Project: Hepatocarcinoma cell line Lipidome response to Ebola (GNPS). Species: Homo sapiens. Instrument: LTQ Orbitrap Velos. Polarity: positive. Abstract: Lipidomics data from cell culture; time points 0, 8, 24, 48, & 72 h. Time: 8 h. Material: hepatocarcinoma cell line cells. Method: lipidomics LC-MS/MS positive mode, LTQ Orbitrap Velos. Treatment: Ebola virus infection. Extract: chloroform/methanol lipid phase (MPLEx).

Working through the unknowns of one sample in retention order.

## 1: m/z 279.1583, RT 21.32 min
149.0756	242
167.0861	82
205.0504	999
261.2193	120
Composition C16H23O4+; not identified further. This scan alone may not settle the call. Some main peaks are unassigned, so the spectrum may be mixed.

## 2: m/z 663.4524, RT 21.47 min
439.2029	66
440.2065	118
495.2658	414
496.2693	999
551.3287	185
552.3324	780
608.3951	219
[M+H]+ of C42H63O4P, probably Tris(2,4-di-tert-butylphenyl)phosphate, CC(C)(C)c1ccc(OP(=O)(Oc2ccc(C(C)(C)C)cc2C(C)(C)C)Oc2ccc(C(C)(C)C)cc2C(C)(C)C)c(C(C)(C)C)c1.

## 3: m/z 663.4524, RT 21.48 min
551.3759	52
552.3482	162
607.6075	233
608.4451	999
Composition C42H64O4P+; not identified further. This scan alone may not settle the call. Some main peaks are unassigned, so the spectrum may be mixed.

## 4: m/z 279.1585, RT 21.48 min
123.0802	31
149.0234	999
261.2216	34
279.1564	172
C16H23O4+; most likely C16H22O4 as [M+H]+. No structure assigned. Likely class: Benzene and substituted derivatives. Confidence 0.77.
Peak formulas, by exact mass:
  279.1564 = C16H23O4+ (precursor)
  149.0234 = C8H5O3+
Ranked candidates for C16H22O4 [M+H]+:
  Dibutyl phthalate, CCCCOC(=O)c1ccccc1C(=O)OCCCC 0.27
  Diisobutyl phthalate, CC(C)COC(=O)c1ccccc1C(=O)OCC(C)C 0.05
  Octyl hydrogen phthalate, CCCCCCCCOC(=O)c1ccccc1C(=O)O 0.05
  not listed 0.63

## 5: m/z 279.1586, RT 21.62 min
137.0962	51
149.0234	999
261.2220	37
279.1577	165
[M+H]+ of C16H22O4; a weak lead is Dibutyl phthalate, CCCCOC(=O)c1ccccc1C(=O)OCCCC or something close to it. Confidence 0.51.
Peak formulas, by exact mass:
  279.1577 = C16H23O4+ (precursor)
  149.0234 = C8H5O3+
  137.0962 = C9H13O+
Ranked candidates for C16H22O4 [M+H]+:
  Dibutyl phthalate, CCCCOC(=O)c1ccccc1C(=O)OCCCC 0.51
  Diisobutyl phthalate, CC(C)COC(=O)c1ccccc1C(=O)OCC(C)C 0.07
  MEHP, CCCCC(CC)COC(=O)c1ccccc1C(=O)O 0.05
  not listed 0.37

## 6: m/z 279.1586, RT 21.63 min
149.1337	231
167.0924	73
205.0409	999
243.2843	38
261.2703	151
Composition C16H23O4+; not identified further. This scan alone may not settle the call. Some main peaks are unassigned, so the spectrum may be mixed.

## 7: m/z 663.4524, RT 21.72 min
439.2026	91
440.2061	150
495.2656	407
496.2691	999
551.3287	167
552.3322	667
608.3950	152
[M+H]+ of C42H63O4P, probably Tris(2,4-di-tert-butylphenyl)phosphate, CC(C)(C)c1ccc(OP(=O)(Oc2ccc(C(C)(C)C)cc2C(C)(C)C)Oc2ccc(C(C)(C)C)cc2C(C)(C)C)c(C(C)(C)C)c1.

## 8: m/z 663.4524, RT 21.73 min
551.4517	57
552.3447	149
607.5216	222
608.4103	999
Composition C42H64O4P+; not identified further. This scan alone may not settle the call.

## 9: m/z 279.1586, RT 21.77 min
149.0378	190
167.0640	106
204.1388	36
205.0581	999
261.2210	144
Tentative composition C16H23O4+. This scan alone may not settle the call. Some main peaks are unassigned, so the spectrum may be mixed.

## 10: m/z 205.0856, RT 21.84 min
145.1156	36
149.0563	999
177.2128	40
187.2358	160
Tentative composition C12H13O3+. This scan alone may not settle the call. Some main peaks are unassigned, so the spectrum may be mixed.

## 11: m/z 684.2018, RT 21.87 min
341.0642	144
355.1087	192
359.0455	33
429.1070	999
Likely siloxane background ion. This scan alone may not settle the call. Confidence 0.93.

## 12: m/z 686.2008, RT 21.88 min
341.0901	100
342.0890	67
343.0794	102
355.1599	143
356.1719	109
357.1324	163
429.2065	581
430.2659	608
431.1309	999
Likely siloxane background ion. This scan alone may not settle the call. Confidence 0.93.

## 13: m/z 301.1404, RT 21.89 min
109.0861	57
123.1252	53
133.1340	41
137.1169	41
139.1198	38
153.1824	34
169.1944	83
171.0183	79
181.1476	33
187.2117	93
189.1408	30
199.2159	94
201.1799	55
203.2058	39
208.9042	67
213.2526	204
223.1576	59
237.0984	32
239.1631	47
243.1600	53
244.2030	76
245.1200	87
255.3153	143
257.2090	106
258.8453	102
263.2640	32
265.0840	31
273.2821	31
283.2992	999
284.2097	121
Composition C16H22NaO4+; not identified further. Another ion of the same compound would help confirm this. Some main peaks are unassigned, so the spectrum may be mixed.

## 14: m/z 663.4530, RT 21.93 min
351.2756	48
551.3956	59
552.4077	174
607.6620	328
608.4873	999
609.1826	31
Tentative composition C42H64O4P+. This scan alone may not settle the call. Some main peaks are unassigned, so the spectrum may be mixed.

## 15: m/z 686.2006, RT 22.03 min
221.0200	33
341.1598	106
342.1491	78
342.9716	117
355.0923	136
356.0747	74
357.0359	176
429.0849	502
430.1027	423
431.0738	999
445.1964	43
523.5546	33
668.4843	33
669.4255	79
Likely siloxane background ion. This scan alone may not settle the call. Confidence 0.93.

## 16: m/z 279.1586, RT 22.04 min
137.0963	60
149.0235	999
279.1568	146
C16H23O4+; most likely C16H22O4 as [M+H]+. No structure assigned. Likely class: Benzene and substituted derivatives. Confidence 0.83.
Peak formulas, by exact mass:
  279.1568 = C16H23O4+ (precursor)
  149.0235 = C8H5O3+
  137.0963 = C9H13O+
Ranked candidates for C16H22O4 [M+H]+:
  Dibutyl phthalate, CCCCOC(=O)c1ccccc1C(=O)OCCCC 0.32
  Diisobutyl phthalate, CC(C)COC(=O)c1ccccc1C(=O)OCC(C)C 0.11
  Octyl hydrogen phthalate, CCCCCCCCOC(=O)c1ccccc1C(=O)O 0.07
  Butyl isobutyl phthalate, CCCCOC(=O)c1ccccc1C(=O)OCC(C)C 0.03
  not listed 0.47
